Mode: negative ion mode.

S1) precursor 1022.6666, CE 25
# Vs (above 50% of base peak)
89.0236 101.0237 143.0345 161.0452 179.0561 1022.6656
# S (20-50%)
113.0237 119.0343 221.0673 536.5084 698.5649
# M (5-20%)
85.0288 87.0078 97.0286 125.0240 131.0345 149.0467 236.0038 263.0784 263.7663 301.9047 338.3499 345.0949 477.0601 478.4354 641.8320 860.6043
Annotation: Tentatively iGb3Cer d18:1/16:0, CCCCCCCCCCCCCC=CC(O)C(COC1OC(CO)C(OC2OC(CO)C(O)C(OC3OC(CO)C(O)C(O)C3O)C2O)C(O)C1O)NC(=O)CCCCCCCCCCCCCCC or a related isomer (C52H97NO18, [M-H]-). Class: Sphingolipids. (p = 0.53). RT 543 s.
Peaks:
  85.0288 C4H5O2-
  125.0240 C6H5O3-
  131.0345 C5H7O4-
  143.0345 C6H7O4-
  149.0467 C5H9O5-
  161.0452 C6H9O5-
  179.0561 C6H11O6-
  221.0673 C8H13O7-
  263.0784 C10H15O8-
  860.6043 C50H84O11-•
  1022.6656 C52H96NO18- (precursor)

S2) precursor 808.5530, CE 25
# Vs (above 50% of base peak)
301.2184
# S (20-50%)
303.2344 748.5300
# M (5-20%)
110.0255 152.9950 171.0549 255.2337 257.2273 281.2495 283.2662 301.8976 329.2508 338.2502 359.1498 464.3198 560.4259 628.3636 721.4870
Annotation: Tentatively the lipid PC O-36:6 (C44H78NO7P, [M+HCOO]-). (p = 0.61). RT 543 s.
Peaks:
  110.0255 C5H4NO2-
  255.2337 C16H31O2-
  257.2273 C19H29-
  281.2495 C18H33O2-
  301.2184 C20H29O2-
  303.2344 C20H31O2-
  338.2502 C23H32NO-
  560.4259 C34H59NO3P-
  628.3636 C32H55NO9P- (loss of C13H24)
  721.4870 C44H68NO5P-•
  748.5300 C43H75NO7P- (loss of C2H4O2)

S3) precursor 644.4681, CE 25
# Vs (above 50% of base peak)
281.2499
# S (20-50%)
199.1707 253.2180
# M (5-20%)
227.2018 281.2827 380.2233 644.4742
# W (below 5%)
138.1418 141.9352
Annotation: Tentatively the lipid PE O-30:2 (C35H68NO7P, [M-H]-). (p = 0.97). RT 543 s.
Peaks:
  199.1707 C12H23O2-
  227.2018 C14H27O2-
  253.2180 C16H29O2-
  281.2499 C18H33O2-
  644.4742 C35H67NO7P- (precursor)

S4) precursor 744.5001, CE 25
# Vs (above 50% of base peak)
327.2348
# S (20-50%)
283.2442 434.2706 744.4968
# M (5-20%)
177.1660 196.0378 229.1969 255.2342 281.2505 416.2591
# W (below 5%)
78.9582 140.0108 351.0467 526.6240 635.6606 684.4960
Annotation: Tentatively the lipid PE O-38:8 (C43H72NO7P, [M-H]-). (p = 0.58). RT 545 s.
Peaks:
  177.1660 C13H21-
  196.0378 C5H11NO5P-
  229.1969 C17H25-
  255.2342 C16H31O2-
  283.2442 C21H31-
  327.2348 C22H31O2-
  416.2591 C21H39NO5P-
  434.2706 C28H36NO3-
  744.4968 C43H71NO7P- (precursor)

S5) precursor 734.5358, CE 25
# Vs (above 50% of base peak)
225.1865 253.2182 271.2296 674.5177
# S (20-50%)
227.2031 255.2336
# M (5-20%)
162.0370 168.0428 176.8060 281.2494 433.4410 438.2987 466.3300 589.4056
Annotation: Probably PC O-30:1, C38H76NO7P, as [M+HCOO]-. A better scan would help confirm this. (p = 0.80). RT 545 s.
Peaks:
  168.0428 C4H11NO4P-
  225.1865 C14H25O2-
  227.2031 C14H27O2-
  253.2182 C16H29O2-
  255.2336 C16H31O2-
  271.2296 C16H31O3-
  281.2494 C18H33O2-

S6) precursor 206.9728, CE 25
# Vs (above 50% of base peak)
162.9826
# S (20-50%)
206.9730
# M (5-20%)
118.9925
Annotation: Likely inorganic or metal-containing ion. A better scan would help confirm this. (p = 0.78). RT 545 s.

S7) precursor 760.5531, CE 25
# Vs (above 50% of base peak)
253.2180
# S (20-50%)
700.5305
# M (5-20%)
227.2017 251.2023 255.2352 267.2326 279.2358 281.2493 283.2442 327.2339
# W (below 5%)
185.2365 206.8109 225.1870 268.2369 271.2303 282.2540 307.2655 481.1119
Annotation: Ion formula probably C41H79NO9P-. (p = 0.61). RT 545 s.
Peaks:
  225.1870 C14H25O2-
  227.2017 C14H27O2-
  251.2023 C16H27O2-
  253.2180 C16H29O2-
  281.2493 C18H33O2-
  283.2442 C21H31-
  307.2655 C20H35O2-
  327.2339 C22H31O2-
  700.5305 C39H75NO7P- (loss of C2H4O2)

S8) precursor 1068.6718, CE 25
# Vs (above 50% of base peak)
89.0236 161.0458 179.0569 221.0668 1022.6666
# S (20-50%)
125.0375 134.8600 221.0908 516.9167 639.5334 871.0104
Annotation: Ion formula probably C53H98NO20-. (p = 0.80). RT 546 s.
Peaks:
  161.0458 C6H9O5-
  179.0569 C6H11O6-
  221.0668 C8H13O7-
  1022.6666 C52H96NO18- (loss of CH2O2)

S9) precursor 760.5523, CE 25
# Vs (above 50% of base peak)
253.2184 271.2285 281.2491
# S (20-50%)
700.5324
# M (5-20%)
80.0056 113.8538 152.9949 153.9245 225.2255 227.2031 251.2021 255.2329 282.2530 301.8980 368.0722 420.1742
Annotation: Tentatively the lipid PC O-32:2 (C40H78NO7P, [M+HCOO]-). (p = 0.51). RT 553 s.
Peaks:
  227.2031 C14H27O2-
  251.2021 C16H27O2-
  253.2184 C16H29O2-
  255.2329 C16H31O2-
  271.2285 C16H31O3-
  281.2491 C18H33O2-
  700.5324 C39H75NO7P- (loss of C2H4O2)

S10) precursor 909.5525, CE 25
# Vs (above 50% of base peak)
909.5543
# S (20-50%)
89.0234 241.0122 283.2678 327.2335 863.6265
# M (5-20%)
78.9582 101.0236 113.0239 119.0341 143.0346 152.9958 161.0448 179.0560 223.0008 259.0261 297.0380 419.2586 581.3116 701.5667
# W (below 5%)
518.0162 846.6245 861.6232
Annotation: Ion formula C49H82O13P-; adduct and structure open. Class: Glycerophospholipids. (p = 0.98) The spectrum may be mixed. RT 555 s.
Peaks:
  113.0239 C5H5O3-
  143.0346 C6H7O4-
  152.9958 C3H6O5P-
  179.0560 C6H11O6-
  241.0122 C6H10O8P-
  259.0261 C13H7O6-
  297.0380 C9H14O9P-
  327.2335 C22H31O2-
  419.2586 C21H40O6P-
  581.3116 C27H50O11P-
  701.5667 C44H78O4P-
  909.5543 C49H82O13P- (precursor)

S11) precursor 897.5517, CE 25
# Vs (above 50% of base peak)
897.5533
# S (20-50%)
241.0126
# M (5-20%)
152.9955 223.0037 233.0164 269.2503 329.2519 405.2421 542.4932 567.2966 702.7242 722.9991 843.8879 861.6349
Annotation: Probably PI 39:5, C48H83O13P, as [M-H]-. (p = 0.89). RT 555 s.
Peaks:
  152.9955 C3H6O5P-
  241.0126 C6H10O8P-
  269.2503 C17H33O2-
  405.2421 C20H38O6P-
  567.2966 C26H48O11P-
  897.5533 C48H82O13P- (precursor)

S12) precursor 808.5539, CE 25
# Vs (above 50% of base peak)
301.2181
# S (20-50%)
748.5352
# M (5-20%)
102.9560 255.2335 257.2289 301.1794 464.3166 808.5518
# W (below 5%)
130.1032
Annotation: Tentatively the lipid PC O-36:6 (C44H78NO7P, [M+HCOO]-). (p = 0.53). RT 557 s.
Peaks:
  255.2335 C16H31O2-
  257.2289 C19H29-
  301.1794 C12H30O6P-
  301.2181 C20H29O2-
  464.3166 C23H47NO6P-
  808.5518 C45H79NO9P- (precursor)

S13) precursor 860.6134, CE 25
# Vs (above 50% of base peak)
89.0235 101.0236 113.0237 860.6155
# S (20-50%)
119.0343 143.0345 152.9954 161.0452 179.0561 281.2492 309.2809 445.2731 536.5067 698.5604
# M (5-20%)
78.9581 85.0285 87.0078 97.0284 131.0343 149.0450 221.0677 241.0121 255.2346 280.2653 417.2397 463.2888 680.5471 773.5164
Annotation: Ion formula probably C46H86NO13-. RT 558 s.

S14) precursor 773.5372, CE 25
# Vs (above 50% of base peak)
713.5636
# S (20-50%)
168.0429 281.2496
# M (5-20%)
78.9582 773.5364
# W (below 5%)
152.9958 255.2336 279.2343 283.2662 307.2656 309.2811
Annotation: Ion formula C42H78O10P-; adduct and structure open. A better scan would help confirm this. The spectrum may be mixed. RT 559 s.

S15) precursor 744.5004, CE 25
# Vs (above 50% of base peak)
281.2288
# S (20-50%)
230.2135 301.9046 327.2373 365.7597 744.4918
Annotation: Probably PE O-38:8, C43H72NO7P, as [M-H]-. A better scan would help confirm this. (p = 0.75). RT 559 s.
Peaks:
  230.2135 C13H28NO2-
  281.2288 C21H29-
  744.4918 C43H71NO7P- (precursor)

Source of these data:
Species: Homo sapiens
Instrument: ABI Sciex 6600 TripleTOF
Run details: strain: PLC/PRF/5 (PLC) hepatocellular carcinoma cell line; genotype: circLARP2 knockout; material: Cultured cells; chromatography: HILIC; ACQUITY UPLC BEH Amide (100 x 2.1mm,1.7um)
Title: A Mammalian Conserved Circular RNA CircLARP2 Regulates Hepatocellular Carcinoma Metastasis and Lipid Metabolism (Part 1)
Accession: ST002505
